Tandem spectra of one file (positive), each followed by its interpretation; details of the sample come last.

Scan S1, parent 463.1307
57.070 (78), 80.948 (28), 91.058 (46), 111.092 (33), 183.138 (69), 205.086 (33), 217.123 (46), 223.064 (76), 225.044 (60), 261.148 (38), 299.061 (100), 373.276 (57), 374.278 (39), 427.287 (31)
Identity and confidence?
Best ion formula, uncertain: C23H22F3N2O3S+. Confidence 0.81. Observed at 5.2 min.
Peaks: 57.070 = C4H9+; 91.058 = C4H11S+; 111.092 = C6H11N2+; 183.138 = C11H19O2+; 261.148 = C16H21O3+; 299.061 = C16H13NO3S+•

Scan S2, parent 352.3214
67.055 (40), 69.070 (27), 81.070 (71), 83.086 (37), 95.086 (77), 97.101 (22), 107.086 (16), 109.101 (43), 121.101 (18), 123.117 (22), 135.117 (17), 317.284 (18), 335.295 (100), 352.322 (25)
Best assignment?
Tentatively the lipid FA 22:3 (C22H38O2, [M+NH4]+). Confidence 0.54. Observed at 5.2 min.
Peaks: 67.055 = C5H7+; 69.070 = C5H9+; 81.070 = C6H9+; 83.086 = C6H11+; 95.086 = C7H11+; 97.101 = C7H13+; 107.086 = C8H11+; 109.101 = C8H13+; 121.101 = C9H13+; 123.117 = C9H15+; 135.117 = C10H15+; 317.284 = C22H37O+; 335.295 = C22H39O2+; 352.322 = C22H42NO2+ precursor

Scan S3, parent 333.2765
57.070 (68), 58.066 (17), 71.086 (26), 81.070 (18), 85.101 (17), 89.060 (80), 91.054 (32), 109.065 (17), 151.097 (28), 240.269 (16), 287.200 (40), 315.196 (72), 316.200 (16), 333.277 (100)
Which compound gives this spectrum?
C20H38NaO2+; most likely C20H38O2 as [M+Na]+. No structure assigned. Another ion of the same compound would help confirm this. Confidence 0.80. Observed at 5.2 min.
Peaks: 57.070 = C4H9+; 71.086 = C5H11+; 81.070 = C6H9+; 85.101 = C6H13+; 91.054 = C7H7+; 109.065 = C7H9O+; 333.277 = C20H38NaO2+ precursor

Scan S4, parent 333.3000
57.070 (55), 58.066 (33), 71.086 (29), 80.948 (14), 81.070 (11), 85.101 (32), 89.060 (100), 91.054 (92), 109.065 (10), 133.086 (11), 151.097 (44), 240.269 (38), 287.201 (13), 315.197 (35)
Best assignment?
[M+H]+ of C19H40O4; a weak lead is 2-[2-(2-tridecoxyethoxy)ethoxy]ethanol, CCCCCCCCCCCCCOCCOCCOCCO or something close to it. Confidence 0.54. Observed at 5.2 min.
Structure candidates for C19H40O4 [M+H]+, most likely first: 2-[2-(2-tridecoxyethoxy)ethoxy]ethanol, CCCCCCCCCCCCCOCCOCCOCCO, p=0.54; 2-[2-[2-(11-methyldodecoxy)ethoxy]ethoxy]ethanol, CC(C)CCCCCCCCCCOCCOCCOCCO, p=0.06; other, p=0.40
Peaks: 57.070 = C4H9+; 71.086 = C5H11+; 81.070 = C6H9+; 85.101 = C6H13+; 91.054 = C7H7+; 109.065 = C7H9O+; 151.097 = C6H15O4+

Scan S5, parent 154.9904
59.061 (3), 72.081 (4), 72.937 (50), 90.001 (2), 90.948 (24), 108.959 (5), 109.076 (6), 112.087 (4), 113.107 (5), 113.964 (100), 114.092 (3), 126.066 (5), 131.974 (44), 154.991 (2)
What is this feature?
Likely inorganic or metal-containing ion. Confidence 0.80. Observed at 5.2 min.

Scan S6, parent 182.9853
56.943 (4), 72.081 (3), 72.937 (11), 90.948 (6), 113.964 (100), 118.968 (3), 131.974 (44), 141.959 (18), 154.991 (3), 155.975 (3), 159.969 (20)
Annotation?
Likely inorganic or metal-containing ion. Confidence 0.80. Observed at 5.3 min.

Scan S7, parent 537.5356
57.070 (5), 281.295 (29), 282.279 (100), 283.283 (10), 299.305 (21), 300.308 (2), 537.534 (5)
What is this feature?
[M+H]+ of C34H68N2O2; a weak lead is N-[2-(hexadecanoylamino)ethyl]hexadecanamide, CCCCCCCCCCCCCCCC(=O)NCCNC(=O)CCCCCCCCCCCCCCC or something close to it. Class: Fatty Acyls. Confidence 0.68. Observed at 5.3 min.
Structure candidates for C34H68N2O2 [M+H]+, most likely first: N-[2-(hexadecanoylamino)ethyl]hexadecanamide, CCCCCCCCCCCCCCCC(=O)NCCNC(=O)CCCCCCCCCCCCCCC, p=0.68; other, p=0.32
Peaks: 57.070 = C4H9+; 281.295 = C18H37N2+; 282.279 = C18H36NO+; 299.305 = C18H39N2O+; 537.534 = C34H69N2O2+ precursor

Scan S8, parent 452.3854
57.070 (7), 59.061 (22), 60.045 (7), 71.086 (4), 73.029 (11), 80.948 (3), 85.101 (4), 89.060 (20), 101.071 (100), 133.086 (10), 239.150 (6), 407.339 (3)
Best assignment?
Candidate ion formulas, none certain: C26H50N3O3+ (score 0.77, explains 85%). The first would be C26H49N3O3 as [M+H]+. Assuming C26H50N3O3+: assigned ions: 101.071 C4H9N2O+, 73.029 C3H5O2+, 71.086 C5H11+, 60.045 C2H6NO+, 59.061 C2H7N2+, 57.070 C4H9+. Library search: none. Observed at 5.3 min.

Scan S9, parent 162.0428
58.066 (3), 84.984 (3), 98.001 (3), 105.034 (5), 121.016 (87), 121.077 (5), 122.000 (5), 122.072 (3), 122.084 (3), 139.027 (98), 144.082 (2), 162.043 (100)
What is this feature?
Reads as calcium adduct ion (CaC2H10N4O2+). Confidence 0.67. Observed at 5.3 min.

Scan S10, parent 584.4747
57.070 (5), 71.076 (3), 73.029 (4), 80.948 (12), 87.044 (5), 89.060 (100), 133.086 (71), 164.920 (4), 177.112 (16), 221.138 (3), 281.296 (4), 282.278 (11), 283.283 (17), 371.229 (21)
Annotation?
[M+NH4]+ of C30H62O9; a weak lead is CCCCCCCCCCCCCCOCCOCCOCCOCCOCCOCCOCCOCCO or something close to it. Confidence 0.55. Observed at 5.3 min.
Structure candidates for C30H62O9 [M+NH4]+, most likely first: CCCCCCCCCCCCCCOCCOCCOCCOCCOCCOCCOCCOCCO, p=0.55; CCCCCCCCCCCCOCC(C)OCC(C)OCCOCCOCCOCCOCCOCCO, p=0.06; other, p=0.39
Peaks: 57.070 = C4H9+; 73.029 = C3H5O2+; 87.044 = C4H7O2+; 89.060 = C4H9O2+; 133.086 = C6H13O3+; 177.112 = C8H17O4+; 371.229 = C16H35O9+

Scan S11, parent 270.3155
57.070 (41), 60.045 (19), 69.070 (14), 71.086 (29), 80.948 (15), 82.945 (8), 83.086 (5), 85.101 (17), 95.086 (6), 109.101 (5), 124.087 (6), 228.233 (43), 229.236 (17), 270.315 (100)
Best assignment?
The ion is C18H40N+. Observed at 5.3 min.

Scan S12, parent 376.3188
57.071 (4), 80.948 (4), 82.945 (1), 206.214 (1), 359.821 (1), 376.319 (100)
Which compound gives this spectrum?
The ion is C22H43NNaO2+. Another ion of the same compound would help confirm this. Observed at 5.4 min.

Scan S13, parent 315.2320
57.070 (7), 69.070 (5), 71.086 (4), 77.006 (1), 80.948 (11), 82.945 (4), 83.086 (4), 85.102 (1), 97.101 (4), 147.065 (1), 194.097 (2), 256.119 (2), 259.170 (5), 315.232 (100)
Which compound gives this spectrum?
The ion is C21H31O2+. Confidence 0.94. Observed at 5.4 min.
Structure candidates for C21H30O2 [M+H]+, most likely first: delta9-Tetrahydrocannabinol, CCCCCc1cc(O)c2c(c1)OC(C)(C)C1CCC(C)=CC21, p=0.14; other, p=0.86
Peaks: 57.070 = C4H9+; 69.070 = C5H9+; 71.086 = C5H11+; 83.086 = C6H11+; 85.102 = C6H13+; 97.101 = C7H13+; 259.170 = C17H23O2+; 315.232 = C21H31O2+ precursor

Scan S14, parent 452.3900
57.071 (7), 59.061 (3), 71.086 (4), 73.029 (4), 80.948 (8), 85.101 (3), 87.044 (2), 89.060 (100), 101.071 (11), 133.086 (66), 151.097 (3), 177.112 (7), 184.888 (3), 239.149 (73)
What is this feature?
Fragments with one fitting formula: 133.086 C6H13O3+, 101.071 C4H9N2O+, 89.060 C4H9O2+, 57.071 C4H9+. No formula scored well. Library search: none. Observed at 5.4 min.

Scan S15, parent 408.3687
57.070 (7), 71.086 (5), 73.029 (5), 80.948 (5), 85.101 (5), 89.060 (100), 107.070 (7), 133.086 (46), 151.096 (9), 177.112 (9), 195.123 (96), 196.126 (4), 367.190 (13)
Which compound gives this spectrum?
[M+NH4]+ of C22H46O5; a weak lead is 2-[2-[2-(2-tetradecoxyethoxy)ethoxy]ethoxy]ethanol, CCCCCCCCCCCCCCOCCOCCOCCOCCO or something close to it. Class: Organooxygen compounds. Confidence 0.64. Observed at 5.4 min.
Structure candidates for C22H46O5 [M+NH4]+, most likely first: 2-[2-[2-(2-tetradecoxyethoxy)ethoxy]ethoxy]ethanol, CCCCCCCCCCCCCCOCCOCCOCCOCCO, p=0.64; other, p=0.36
Peaks: 57.070 = C4H9+; 71.086 = C5H11+; 73.029 = C3H5O2+; 85.101 = C6H13+; 107.070 = C4H11O3+; 151.096 = C6H15O4+; 195.123 = C8H19O5+

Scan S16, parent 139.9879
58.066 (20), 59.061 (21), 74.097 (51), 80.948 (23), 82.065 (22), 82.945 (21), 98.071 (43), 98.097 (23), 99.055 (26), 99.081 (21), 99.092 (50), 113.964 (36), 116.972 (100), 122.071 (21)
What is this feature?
Likely inorganic or metal-containing ion. A better scan would help confirm this. Confidence 0.78. Observed at 5.4 min.

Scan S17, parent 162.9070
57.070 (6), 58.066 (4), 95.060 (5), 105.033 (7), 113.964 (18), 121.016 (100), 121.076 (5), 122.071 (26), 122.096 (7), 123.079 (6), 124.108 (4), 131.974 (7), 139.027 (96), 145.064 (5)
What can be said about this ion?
No formula scored well. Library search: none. Observed at 5.4 min.

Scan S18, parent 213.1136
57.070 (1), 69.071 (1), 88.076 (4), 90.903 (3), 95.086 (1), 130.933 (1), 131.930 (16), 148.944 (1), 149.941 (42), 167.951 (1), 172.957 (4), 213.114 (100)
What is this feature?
Likely inorganic or metal-containing ion. Confidence 0.80. Observed at 5.4 min.

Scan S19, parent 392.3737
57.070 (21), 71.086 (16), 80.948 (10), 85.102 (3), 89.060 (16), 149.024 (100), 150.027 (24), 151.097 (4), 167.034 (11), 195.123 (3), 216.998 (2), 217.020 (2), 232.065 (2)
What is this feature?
C22H50NO4+; most likely C22H46O4 as [M+NH4]+. No structure assigned. Observed at 5.4 min.

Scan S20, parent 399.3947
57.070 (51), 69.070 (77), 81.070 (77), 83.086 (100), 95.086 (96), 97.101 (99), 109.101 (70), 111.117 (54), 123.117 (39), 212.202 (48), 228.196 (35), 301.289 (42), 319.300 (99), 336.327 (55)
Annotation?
Candidate ion formulas, none certain: C24H51N2O2+ (score 0.50, explains 89%). The first would be C24H50N2O2 as [M+H]+. Assuming C24H51N2O2+: fragment formulas: 336.327 C22H42NO+, 228.196 C13H26NO2+, 212.202 C13H26NO+, 123.117 C9H15+, 111.117 C8H15+, 109.101 C8H13+, 97.101 C7H13+, 95.086 C7H11+, 83.086 C6H11+, 81.070 C6H9+, 69.070 C5H9+, 57.070 C4H9+. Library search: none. Observed at 5.4 min.

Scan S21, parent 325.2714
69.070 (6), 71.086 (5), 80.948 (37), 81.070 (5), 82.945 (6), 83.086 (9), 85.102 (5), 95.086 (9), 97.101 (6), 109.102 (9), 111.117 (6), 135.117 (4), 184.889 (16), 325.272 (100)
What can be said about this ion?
C18H38NaO3+; most likely C18H38O3 as [M+Na]+. No structure assigned. Another ion of the same compound would help confirm this. Confidence 0.74. Observed at 5.4 min.
Peaks: 69.070 = C5H9+; 71.086 = C5H11+; 81.070 = C6H9+; 83.086 = C6H11+; 85.102 = C6H13+; 95.086 = C7H11+; 97.101 = C7H13+; 109.102 = C8H13+; 111.117 = C8H15+; 135.117 = C10H15+; 325.272 = C18H38NaO3+ precursor

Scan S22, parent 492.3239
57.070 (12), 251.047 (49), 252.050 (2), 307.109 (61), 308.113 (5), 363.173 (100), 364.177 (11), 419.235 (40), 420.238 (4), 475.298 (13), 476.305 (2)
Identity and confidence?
[M+NH4]+ of C28H43O4P; best candidate, uncertain: bis(2,4-ditert-butylphenyl) hydrogen phosphate, CC(C)(C)c1ccc(OP(=O)(O)Oc2ccc(C(C)(C)C)cc2C(C)(C)C)c(C(C)(C)C)c1. Confidence 0.64. Observed at 5.5 min.
Structure candidates for C28H43O4P [M+NH4]+, most likely first: bis(2,4-ditert-butylphenyl) hydrogen phosphate, CC(C)(C)c1ccc(OP(=O)(O)Oc2ccc(C(C)(C)C)cc2C(C)(C)C)c(C(C)(C)C)c1, p=0.64; bis(2,6-ditert-butylphenyl) hydrogen phosphate, CC(C)(C)c1cccc(C(C)(C)C)c1OP(=O)(O)Oc1c(C(C)(C)C)cccc1C(C)(C)C, p=0.04; bis(3,5-ditert-butylphenyl) hydrogen phosphate, CC(C)(C)c1cc(OP(=O)(O)Oc2cc(C(C)(C)C)cc(C(C)(C)C)c2)cc(C(C)(C)C)c1, p=0.03; other, p=0.29
Peaks: 57.070 = C4H9+; 251.047 = C12H12O4P+; 307.109 = C16H20O4P+; 363.173 = C20H28O4P+; 419.235 = C24H36O4P+; 475.298 = C28H44O4P+

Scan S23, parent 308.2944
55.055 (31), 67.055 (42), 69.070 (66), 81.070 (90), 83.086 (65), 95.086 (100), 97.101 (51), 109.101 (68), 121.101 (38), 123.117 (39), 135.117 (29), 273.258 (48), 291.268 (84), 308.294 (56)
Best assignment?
C20H38NO+; most likely C20H37NO as [M+H]+. No structure assigned. Confidence 0.75. Observed at 5.5 min.
Peaks: 55.055 = C4H7+; 67.055 = C5H7+; 69.070 = C5H9+; 81.070 = C6H9+; 83.086 = C6H11+; 95.086 = C7H11+; 97.101 = C7H13+; 109.101 = C8H13+; 121.101 = C9H13+; 123.117 = C9H15+; 135.117 = C10H15+; 273.258 = C20H33+; 291.268 = C20H35O+; 308.294 = C20H38NO+ precursor

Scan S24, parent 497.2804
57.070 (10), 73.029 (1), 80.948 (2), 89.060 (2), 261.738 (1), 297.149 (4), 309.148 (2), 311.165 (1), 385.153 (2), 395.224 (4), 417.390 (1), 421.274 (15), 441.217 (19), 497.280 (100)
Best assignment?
Best ion formula, uncertain: C24H41N4O5S+. A better scan would help confirm this. Confidence 0.67. Observed at 5.5 min.
Structure candidates for C24H40N4O5S [M+H]+, most likely first: Cc1c(C)c(S(=O)(=O)NC(N)=NCCCC(N)C(=O)OC(C)(C)C)c(C)c2c1OC(C)(C)CC2, p=0.36; other, p=0.64
Peaks: 57.070 = C4H9+; 73.029 = C3H5O2+; 297.149 = C11H25N2O5S+; 309.148 = C12H25N2O5S+; 311.165 = C12H27N2O5S+; 385.153 = C16H25N4O5S+; 441.217 = C20H33N4O5S+; 497.280 = C24H41N4O5S+ precursor

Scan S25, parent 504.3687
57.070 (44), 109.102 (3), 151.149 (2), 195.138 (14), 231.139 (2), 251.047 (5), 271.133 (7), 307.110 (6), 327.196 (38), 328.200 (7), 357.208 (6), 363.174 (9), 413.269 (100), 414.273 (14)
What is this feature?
The ion is C30H50NO5+. A better scan would help confirm this. Much of the strong signal is not assigned to this ion. Observed at 5.5 min.

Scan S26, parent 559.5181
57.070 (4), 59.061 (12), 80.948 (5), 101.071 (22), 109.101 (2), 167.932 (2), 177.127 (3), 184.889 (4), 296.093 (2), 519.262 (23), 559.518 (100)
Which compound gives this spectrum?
The ion is C34H68N2NaO2+. Class: Fatty Acyls. Another ion of the same compound would help confirm this. Confidence 0.98. Observed at 5.5 min.
Peaks: 57.070 = C4H9+; 59.061 = C2H7N2+; 101.071 = C4H9N2O+; 109.101 = C8H13+; 177.127 = C12H17O+; 559.518 = C34H68N2NaO2+ precursor

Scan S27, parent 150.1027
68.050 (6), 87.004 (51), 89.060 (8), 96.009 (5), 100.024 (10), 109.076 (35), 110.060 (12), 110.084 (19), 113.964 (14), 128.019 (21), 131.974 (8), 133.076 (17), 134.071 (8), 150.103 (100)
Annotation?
The ion is C8H12N3+. A better scan would help confirm this. Observed at 5.5 min.

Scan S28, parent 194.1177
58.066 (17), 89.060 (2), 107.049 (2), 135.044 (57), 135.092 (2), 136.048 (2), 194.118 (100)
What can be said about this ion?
C11H16NO2+; most likely C11H16NO2 as [M]+. No structure assigned. Confidence 0.88. Observed at 5.5 min.
Structure candidates for C11H16NO2 [M]+, most likely first: (4-carboxyphenyl)methyl-trimethylazanium, C[N+](C)(C)Cc1ccc(C(=O)O)cc1, p=0.57; (3-carboxyphenyl)methyl-trimethylazanium, C[N+](C)(C)Cc1cccc(C(=O)O)c1, p=0.06; other, p=0.37
Peaks: 58.066 = C3H8N+; 135.044 = C8H7O2+; 194.118 = C11H16NO2+ precursor

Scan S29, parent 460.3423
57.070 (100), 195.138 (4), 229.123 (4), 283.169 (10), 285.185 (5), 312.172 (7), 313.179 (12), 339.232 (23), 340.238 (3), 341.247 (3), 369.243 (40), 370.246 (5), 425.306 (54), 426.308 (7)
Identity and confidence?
C28H46NO4+; most likely C28H42O4 as [M+NH4]+. No structure assigned. Confidence 0.88. Observed at 5.5 min.
Peaks: 57.070 = C4H9+; 285.185 = C19H25O2+; 425.306 = C28H41O3+

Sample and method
Source given for the study: environmental samples
Acquired on: Q Exactive
Preparation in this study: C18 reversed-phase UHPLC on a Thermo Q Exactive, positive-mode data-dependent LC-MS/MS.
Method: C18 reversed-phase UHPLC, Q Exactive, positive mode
Project: EMP 500 Metabolomics
Repository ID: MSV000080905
